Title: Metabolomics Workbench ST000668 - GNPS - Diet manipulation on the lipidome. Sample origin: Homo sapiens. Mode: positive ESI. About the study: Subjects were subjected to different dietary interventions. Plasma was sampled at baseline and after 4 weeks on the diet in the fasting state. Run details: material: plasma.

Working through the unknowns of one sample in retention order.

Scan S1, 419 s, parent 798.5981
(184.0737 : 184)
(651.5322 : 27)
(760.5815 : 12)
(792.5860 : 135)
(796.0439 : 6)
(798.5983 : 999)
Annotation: Best ion formula, uncertain: C45H85NO8P+. (p = 0.81).
Peak formulas, by exact mass: 184.0737 C5H15NO4P+; 760.5815 C42H83NO8P+ (C3H2 lost); 798.5983 precursor

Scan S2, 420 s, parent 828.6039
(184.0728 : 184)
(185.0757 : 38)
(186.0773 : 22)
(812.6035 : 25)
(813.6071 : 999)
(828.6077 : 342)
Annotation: Best ion formula, uncertain: C46H87NO9P+. A better scan would help confirm this.

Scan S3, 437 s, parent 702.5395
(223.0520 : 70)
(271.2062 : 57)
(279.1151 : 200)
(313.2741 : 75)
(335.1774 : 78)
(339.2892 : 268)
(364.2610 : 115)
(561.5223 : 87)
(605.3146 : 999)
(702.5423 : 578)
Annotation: Ion formula C39H77NO7P+; adduct and structure open.

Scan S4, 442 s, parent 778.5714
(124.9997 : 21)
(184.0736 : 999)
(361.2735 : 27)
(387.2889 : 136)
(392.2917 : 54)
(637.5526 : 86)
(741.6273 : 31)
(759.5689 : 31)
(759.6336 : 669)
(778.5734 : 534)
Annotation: Best ion formula, uncertain: C45H81NO7P+. A better scan would help confirm this. (p = 0.87).
Peak formulas, by exact mass: 184.0736 C5H15NO4P+; 387.2889 C25H39O3+; 392.2917 C20H43NO4P+; 778.5734 precursor

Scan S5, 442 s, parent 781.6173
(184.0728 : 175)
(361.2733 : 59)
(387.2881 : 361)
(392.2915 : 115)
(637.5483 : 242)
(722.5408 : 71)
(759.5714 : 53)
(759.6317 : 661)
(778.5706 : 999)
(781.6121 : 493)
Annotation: Best ion formula, uncertain: C43H87N2NaO6P+. A better scan would help confirm this. Some main peaks are unassigned, so the spectrum may be mixed.

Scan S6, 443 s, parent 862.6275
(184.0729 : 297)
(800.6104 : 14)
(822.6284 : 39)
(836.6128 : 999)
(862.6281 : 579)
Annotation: C50H89NO8P+; most likely C50H88NO8P as [M+H]+. No structure assigned. (p = 0.77).
Peak formulas, by exact mass: 184.0729 C5H15NO4P+; 836.6128 C48H87NO8P+ (C2H2 lost); 862.6281 precursor

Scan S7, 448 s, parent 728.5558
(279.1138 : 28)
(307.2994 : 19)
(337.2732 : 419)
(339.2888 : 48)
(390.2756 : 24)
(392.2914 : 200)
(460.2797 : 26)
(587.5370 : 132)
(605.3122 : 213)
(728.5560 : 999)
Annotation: Tentatively the lipid PE O-36:3 (C41H78NO7P, [M+H]+). (p = 0.51).
Peak formulas, by exact mass: 279.1138 C15H20O3P+; 307.2994 C21H39O+; 337.2732 C21H37O3+; 339.2888 C21H39O3+; 390.2756 C20H41NO4P+; 392.2914 C20H43NO4P+; 460.2797 C23H43NO6P+; 587.5370 C39H71O3+; 728.5560 precursor

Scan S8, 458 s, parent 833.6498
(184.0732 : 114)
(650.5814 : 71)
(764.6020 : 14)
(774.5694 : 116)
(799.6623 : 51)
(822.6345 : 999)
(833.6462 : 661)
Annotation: Ion formula C47H91N2NaO6P+; adduct and structure open. Some main peaks are unassigned, so the spectrum may be mixed.
